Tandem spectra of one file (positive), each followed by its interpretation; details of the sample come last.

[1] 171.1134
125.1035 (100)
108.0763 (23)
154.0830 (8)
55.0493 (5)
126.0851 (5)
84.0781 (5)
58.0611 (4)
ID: Ion formula C8H15N2O2+; adduct and structure open. A better scan would help confirm this. Much of the strong signal is not assigned to this ion. tR 30.3 min.

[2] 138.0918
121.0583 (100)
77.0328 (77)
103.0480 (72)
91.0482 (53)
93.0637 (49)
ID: Ion formula C8H12NO+; adduct and structure open. A better scan would help confirm this. Much of the strong signal is not assigned to this ion. tR 30.7 min.

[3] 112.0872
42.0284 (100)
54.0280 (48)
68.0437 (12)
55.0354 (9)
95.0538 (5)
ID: Likely formula C5H9N3 ([M+H]+, ion C5H10N3+). Much of the strong signal is not assigned to this ion. tR 30.8 min.

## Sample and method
Sample origin: Mus musculus
Instrument: Agilent 6545 series quadrupole
Time: day 9
Mouse group: A
Material: feces
Strain: C57BL/6
Data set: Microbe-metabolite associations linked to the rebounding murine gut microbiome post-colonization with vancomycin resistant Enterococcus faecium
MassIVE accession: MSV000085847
